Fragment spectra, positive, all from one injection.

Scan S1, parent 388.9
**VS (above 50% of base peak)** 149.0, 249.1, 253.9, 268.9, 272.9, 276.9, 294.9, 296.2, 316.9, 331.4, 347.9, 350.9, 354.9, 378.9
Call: Reads as inorganic or metal-containing ion. It comes off at 1.6 min.

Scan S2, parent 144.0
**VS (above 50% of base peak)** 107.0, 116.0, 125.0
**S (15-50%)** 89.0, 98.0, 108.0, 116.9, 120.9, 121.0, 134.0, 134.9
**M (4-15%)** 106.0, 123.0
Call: Reads as inorganic or metal-containing ion. It comes off at 1.6 min.

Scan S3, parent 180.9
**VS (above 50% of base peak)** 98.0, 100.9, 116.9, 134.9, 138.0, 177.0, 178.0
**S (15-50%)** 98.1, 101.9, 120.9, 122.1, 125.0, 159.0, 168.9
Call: Reads as inorganic or metal-containing ion. It comes off at 1.6 min.

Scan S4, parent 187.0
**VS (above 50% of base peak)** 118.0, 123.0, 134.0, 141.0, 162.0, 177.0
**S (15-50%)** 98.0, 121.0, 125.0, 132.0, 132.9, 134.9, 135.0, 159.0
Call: Reads as inorganic or metal-containing ion. It comes off at 1.7 min.

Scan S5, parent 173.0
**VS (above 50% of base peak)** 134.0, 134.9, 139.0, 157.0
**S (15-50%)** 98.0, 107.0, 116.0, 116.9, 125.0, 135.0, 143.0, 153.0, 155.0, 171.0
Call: Reads as inorganic or metal-containing ion. It comes off at 1.7 min.

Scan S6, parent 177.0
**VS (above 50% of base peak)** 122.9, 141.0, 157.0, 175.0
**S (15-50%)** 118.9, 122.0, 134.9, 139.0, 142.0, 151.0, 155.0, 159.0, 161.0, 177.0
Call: Reads as inorganic or metal-containing ion. It comes off at 1.7 min.

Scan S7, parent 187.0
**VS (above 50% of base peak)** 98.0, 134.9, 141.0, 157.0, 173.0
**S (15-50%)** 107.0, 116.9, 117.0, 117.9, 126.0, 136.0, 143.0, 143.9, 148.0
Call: Reads as inorganic or metal-containing ion. It comes off at 1.7 min.

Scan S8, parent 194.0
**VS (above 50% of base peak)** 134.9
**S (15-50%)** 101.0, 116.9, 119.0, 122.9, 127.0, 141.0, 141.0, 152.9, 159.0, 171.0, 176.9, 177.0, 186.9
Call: Reads as inorganic or metal-containing ion. It comes off at 1.7 min.

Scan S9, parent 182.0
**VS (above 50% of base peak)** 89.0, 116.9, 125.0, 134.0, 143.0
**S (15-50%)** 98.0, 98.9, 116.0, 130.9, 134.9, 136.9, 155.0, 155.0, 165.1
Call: Reads as inorganic or metal-containing ion. It comes off at 1.7 min.

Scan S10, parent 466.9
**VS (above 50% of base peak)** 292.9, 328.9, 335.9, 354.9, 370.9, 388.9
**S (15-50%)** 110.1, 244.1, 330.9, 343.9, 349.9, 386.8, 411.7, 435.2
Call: Reads as inorganic or metal-containing ion. It comes off at 1.8 min.

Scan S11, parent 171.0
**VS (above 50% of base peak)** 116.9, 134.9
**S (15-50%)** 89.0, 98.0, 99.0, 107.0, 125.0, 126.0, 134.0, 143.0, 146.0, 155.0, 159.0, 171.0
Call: Reads as inorganic or metal-containing ion. It comes off at 1.8 min.

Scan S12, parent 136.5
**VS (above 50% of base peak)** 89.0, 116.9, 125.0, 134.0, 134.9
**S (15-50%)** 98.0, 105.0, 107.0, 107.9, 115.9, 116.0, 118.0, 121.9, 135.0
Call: Reads as inorganic or metal-containing ion. It comes off at 1.8 min.

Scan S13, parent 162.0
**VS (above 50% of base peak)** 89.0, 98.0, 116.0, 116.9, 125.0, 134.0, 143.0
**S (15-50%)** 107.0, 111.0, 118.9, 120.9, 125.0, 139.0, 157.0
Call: Reads as inorganic or metal-containing ion. It comes off at 1.8 min.

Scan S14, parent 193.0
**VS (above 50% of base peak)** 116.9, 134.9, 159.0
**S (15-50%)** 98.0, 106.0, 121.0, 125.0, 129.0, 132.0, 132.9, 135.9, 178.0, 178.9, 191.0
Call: Reads as inorganic or metal-containing ion. It comes off at 1.8 min.

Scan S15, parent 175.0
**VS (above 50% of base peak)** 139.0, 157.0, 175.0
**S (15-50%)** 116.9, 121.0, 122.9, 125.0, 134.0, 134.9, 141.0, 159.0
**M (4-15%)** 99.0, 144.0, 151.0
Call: Reads as inorganic or metal-containing ion. It comes off at 1.9 min.

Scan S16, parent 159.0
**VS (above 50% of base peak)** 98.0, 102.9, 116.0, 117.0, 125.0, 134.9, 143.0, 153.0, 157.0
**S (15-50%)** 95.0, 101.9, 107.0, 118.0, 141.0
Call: Reads as inorganic or metal-containing ion. It comes off at 1.9 min.

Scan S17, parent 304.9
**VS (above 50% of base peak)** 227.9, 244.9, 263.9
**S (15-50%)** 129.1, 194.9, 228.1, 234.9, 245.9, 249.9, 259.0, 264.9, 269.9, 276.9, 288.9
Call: Reads as inorganic or metal-containing ion. It comes off at 1.9 min.

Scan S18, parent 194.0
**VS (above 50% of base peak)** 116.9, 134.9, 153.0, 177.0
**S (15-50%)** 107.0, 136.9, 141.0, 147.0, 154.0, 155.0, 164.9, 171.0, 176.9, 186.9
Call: Reads as inorganic or metal-containing ion. It comes off at 1.9 min.

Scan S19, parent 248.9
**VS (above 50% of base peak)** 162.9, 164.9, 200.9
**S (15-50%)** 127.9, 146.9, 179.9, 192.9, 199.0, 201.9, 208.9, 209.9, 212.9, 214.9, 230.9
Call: Reads as inorganic or metal-containing ion. It comes off at 1.9 min.

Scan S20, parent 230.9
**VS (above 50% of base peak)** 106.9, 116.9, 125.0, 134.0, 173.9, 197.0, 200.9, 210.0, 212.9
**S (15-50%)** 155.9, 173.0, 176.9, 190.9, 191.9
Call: Reads as inorganic or metal-containing ion. It comes off at 1.9 min.

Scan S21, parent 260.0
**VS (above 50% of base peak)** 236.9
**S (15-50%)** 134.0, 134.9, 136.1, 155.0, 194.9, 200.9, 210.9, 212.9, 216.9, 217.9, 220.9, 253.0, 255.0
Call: Reads as inorganic or metal-containing ion. It comes off at 1.9 min.

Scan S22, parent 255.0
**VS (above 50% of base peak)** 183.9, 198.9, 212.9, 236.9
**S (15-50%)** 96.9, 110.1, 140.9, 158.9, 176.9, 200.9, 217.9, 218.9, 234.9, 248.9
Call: Reads as inorganic or metal-containing ion. It comes off at 2.0 min.

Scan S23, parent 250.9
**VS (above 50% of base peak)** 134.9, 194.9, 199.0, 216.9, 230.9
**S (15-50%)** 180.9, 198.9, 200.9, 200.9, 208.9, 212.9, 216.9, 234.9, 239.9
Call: Reads as inorganic or metal-containing ion. It comes off at 2.0 min.

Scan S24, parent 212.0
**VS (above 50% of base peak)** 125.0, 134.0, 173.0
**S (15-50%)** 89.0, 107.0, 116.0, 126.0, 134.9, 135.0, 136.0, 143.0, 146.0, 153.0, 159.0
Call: Reads as inorganic or metal-containing ion. It comes off at 2.1 min.

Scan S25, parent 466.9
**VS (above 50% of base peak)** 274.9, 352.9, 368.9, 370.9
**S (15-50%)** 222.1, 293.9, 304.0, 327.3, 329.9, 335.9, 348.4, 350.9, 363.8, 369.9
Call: Reads as inorganic or metal-containing ion. It comes off at 2.1 min.

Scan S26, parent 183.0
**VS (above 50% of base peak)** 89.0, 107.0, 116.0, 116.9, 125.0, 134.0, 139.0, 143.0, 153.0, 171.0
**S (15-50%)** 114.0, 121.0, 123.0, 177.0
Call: Reads as inorganic or metal-containing ion. It comes off at 2.1 min.

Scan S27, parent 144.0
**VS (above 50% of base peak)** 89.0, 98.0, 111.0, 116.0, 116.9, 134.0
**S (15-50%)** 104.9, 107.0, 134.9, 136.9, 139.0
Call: Reads as inorganic or metal-containing ion. It comes off at 2.2 min.

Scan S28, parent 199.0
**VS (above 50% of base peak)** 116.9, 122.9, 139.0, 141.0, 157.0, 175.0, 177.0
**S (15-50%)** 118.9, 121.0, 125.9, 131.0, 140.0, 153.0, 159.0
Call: Reads as inorganic or metal-containing ion. It comes off at 2.2 min.

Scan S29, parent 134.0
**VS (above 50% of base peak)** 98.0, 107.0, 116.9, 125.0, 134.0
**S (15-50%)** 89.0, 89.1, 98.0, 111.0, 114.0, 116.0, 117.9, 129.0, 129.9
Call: Reads as inorganic or metal-containing ion. It comes off at 2.2 min.

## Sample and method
Source: Homo sapiens
Instrument: maXis
Study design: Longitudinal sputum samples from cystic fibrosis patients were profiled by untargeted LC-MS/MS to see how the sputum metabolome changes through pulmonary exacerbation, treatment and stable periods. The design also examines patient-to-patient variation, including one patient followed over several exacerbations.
Sample metadata: material: sputum; clinical group: cystic fibrosis; extract: ethyl acetate then methanol; method: Bruker maXis qTOF, positive mode, LC-MS/MS
Dataset: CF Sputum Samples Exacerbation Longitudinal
Keywords: cystic fibrosis, sputum
Accession: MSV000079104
